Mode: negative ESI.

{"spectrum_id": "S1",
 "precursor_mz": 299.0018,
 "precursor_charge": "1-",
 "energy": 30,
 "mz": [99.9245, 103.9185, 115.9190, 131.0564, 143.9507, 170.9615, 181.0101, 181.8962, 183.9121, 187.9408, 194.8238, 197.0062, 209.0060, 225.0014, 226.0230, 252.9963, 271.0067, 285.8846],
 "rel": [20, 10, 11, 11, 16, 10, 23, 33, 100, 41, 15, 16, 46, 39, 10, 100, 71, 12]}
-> Mass differences fit CO to 271.0067, CH2O2 to 252.9963, C2H2O3 to 225.0014. Retention 2271 s.

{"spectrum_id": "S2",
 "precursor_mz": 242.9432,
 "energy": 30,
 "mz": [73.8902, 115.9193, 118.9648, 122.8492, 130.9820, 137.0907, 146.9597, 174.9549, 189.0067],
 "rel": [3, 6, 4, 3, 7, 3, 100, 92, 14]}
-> Likely inorganic or metal-containing ion. A better scan would help confirm this. Retention 2239 s.

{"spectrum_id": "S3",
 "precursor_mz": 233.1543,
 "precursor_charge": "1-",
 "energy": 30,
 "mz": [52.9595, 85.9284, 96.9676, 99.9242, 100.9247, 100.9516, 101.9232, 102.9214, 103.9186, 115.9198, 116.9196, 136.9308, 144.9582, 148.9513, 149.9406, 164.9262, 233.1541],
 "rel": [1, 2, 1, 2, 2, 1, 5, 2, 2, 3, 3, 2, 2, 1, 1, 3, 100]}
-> Likely inorganic or metal-containing ion. Retention 2286 s.

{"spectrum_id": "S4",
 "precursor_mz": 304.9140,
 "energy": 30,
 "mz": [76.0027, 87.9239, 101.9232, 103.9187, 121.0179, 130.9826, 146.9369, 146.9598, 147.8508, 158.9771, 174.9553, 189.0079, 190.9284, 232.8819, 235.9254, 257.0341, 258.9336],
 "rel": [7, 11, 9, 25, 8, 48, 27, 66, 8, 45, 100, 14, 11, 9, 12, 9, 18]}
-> Likely inorganic or metal-containing ion. Retention 2202 s.

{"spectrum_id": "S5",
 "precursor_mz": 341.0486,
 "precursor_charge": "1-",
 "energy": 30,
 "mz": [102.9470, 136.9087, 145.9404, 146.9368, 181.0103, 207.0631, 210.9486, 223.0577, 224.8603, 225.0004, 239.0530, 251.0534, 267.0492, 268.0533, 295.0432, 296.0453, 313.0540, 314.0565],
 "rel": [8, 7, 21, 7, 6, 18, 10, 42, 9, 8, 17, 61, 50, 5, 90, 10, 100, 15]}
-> Formula candidates: C10H17N2O7S2-, score 0.35. Mass differences fit CO to 313.0540, CH2O2 to 295.0432, C2H2O3 to 267.0492. Retention 2219 s.

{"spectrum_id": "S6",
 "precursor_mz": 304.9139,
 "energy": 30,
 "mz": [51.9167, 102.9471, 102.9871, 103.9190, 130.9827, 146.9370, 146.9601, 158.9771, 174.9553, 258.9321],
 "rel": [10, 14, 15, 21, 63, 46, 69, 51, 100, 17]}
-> Likely inorganic or metal-containing ion. Retention 2235 s.

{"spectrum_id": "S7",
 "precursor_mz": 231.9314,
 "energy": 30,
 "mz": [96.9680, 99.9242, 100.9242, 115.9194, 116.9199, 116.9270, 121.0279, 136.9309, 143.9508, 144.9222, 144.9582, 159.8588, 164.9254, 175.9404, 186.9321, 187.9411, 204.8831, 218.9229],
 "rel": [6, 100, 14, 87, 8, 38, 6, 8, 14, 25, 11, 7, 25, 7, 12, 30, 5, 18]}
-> Likely inorganic or metal-containing ion. Retention 2276 s.

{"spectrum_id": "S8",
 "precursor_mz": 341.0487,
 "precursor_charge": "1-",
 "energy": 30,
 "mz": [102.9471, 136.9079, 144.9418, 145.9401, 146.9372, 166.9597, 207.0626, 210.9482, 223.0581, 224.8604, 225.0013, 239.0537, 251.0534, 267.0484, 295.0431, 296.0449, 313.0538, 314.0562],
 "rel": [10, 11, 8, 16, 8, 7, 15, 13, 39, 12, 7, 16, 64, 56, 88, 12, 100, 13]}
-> Formula candidates: C10H17N2O7S2-, score 0.51. Assuming C10H17N2O7S2-: fragments: 313.0538 C9H17N2O6S2-, 295.0431 C9H15N2O5S2-, 267.0484 C8H15N2O4S2-, 251.0534 C8H15N2O3S2-, 239.0537 C7H15N2O3S2-, 225.0013 C5H9N2O4S2-, 207.0626 C6H11N2O6-, 166.9597 C2H3N2O3S2-, 144.9418 C4HO2S2-. Mass differences fit CO to 313.0538, CH2O2 to 295.0431, C2H2O3 to 267.0484. Retention 2285 s.

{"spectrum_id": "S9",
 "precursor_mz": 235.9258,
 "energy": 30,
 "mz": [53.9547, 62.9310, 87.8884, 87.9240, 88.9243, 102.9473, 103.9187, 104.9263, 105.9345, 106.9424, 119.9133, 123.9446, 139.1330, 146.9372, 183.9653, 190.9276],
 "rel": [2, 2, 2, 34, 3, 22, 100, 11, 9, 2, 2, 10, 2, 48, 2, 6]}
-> Likely inorganic or metal-containing ion. Retention 2283 s.

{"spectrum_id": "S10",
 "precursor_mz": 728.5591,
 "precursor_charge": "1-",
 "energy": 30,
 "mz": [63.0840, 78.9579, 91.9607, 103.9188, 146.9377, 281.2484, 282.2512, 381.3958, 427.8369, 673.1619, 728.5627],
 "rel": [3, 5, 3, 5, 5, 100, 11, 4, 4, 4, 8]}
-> Ion formula probably C41H79NO7P-. Retention 2289 s.

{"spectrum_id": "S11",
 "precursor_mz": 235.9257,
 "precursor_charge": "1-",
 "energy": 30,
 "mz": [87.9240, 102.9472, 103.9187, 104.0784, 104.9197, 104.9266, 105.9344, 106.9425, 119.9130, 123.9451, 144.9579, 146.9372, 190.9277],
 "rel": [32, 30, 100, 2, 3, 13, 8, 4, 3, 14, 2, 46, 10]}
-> Likely inorganic or metal-containing ion. Retention 2217 s.

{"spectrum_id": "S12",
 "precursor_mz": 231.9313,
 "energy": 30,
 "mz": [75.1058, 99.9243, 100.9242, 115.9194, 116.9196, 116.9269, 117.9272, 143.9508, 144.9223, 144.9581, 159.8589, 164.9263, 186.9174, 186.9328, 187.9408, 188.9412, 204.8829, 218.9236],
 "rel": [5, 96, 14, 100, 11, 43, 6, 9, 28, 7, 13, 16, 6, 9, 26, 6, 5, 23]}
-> Likely inorganic or metal-containing ion. Retention 2227 s.

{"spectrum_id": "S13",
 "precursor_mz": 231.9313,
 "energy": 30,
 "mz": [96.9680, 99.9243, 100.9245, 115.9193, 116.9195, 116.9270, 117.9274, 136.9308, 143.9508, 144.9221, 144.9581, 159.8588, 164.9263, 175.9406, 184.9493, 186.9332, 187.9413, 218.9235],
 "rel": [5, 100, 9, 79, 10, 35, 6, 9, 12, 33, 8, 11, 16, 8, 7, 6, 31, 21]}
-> Likely inorganic or metal-containing ion. Retention 2260 s.

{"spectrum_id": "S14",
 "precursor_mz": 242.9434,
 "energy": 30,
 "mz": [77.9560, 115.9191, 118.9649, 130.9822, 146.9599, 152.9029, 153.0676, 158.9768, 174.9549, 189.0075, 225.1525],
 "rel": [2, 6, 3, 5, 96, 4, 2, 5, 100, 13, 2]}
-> Likely inorganic or metal-containing ion. A better scan would help confirm this. Retention 2272 s.

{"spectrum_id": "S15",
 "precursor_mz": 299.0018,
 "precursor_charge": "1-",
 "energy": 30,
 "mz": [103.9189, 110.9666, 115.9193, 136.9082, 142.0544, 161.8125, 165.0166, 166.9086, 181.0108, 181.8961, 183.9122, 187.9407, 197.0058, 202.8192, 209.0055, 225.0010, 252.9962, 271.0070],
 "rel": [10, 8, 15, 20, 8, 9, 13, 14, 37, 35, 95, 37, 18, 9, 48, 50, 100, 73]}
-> Mass differences fit CO to 271.0070, CH2O2 to 252.9962, C2H2O3 to 225.0010. Retention 2251 s.

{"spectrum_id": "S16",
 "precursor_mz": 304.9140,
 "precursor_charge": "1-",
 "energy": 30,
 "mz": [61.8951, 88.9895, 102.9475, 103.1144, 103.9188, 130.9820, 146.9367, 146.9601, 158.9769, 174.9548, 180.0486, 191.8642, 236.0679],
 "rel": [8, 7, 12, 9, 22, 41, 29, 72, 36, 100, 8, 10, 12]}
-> Likely inorganic or metal-containing ion. Retention 2268 s.

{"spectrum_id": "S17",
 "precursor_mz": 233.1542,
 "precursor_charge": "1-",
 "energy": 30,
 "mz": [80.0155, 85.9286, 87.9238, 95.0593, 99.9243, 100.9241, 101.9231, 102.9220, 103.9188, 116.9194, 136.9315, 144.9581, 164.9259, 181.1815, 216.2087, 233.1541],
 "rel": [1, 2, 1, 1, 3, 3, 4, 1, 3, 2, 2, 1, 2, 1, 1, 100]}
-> Likely inorganic or metal-containing ion. A better scan would help confirm this. Retention 2237 s.

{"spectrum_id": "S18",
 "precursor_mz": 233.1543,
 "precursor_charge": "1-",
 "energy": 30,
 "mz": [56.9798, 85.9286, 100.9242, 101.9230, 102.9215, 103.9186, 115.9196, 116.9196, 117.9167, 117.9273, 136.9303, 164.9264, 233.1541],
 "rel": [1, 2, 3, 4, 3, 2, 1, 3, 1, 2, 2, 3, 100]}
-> Likely inorganic or metal-containing ion. Retention 2204 s.

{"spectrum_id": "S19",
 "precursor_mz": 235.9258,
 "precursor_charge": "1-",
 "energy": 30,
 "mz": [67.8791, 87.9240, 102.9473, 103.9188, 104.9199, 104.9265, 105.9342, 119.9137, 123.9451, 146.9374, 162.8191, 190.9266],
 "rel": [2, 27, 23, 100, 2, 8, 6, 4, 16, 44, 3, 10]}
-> Likely inorganic or metal-containing ion. Retention 2249 s.

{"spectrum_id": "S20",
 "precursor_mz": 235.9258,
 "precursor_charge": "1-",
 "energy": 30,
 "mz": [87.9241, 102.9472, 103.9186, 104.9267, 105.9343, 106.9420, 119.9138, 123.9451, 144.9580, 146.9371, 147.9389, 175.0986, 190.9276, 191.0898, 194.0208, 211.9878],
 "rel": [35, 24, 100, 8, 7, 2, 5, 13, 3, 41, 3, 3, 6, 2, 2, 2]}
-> Likely inorganic or metal-containing ion. Retention 2200 s.

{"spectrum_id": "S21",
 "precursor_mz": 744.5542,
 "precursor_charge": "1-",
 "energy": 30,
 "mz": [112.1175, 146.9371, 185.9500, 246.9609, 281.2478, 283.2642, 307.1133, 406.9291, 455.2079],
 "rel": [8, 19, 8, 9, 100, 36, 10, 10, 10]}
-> Composition C41H79NO8P-; not identified further. Retention 2210 s.

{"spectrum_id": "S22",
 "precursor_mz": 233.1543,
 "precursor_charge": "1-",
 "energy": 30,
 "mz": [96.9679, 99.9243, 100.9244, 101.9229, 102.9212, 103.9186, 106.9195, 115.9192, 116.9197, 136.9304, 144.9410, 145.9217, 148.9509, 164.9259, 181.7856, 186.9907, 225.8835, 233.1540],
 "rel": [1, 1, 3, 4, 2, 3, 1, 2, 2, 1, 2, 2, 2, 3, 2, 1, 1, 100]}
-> Likely inorganic or metal-containing ion. Retention 2270 s.

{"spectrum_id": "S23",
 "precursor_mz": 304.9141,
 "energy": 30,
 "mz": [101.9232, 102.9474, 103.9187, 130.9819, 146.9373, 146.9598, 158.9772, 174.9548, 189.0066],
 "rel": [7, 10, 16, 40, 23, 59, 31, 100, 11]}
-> Likely inorganic or metal-containing ion. Retention 2285 s.

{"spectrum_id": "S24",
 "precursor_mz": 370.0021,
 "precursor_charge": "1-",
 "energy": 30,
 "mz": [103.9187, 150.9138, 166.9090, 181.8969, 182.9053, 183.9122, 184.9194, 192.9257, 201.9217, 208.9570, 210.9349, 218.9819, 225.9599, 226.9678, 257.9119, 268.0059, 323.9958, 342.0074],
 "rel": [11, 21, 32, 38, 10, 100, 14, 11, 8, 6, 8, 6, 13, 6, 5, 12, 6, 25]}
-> Likely inorganic or metal-containing ion. Retention 2223 s.

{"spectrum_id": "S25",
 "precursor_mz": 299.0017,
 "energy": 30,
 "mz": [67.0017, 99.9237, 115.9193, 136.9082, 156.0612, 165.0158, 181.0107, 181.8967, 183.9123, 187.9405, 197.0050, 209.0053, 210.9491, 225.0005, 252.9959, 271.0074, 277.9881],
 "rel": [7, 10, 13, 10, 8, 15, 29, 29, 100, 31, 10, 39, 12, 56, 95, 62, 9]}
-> Mass differences fit CO to 271.0074, CH2O2 to 252.9959. Retention 2213 s.

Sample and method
Organism listed for the study: Reticulitermes speratus
MS platform: Q Exactive
Sample metadata: isolate: WMC_MT552; tissue: Worker midgut content; organism: Reticulitermes speratus
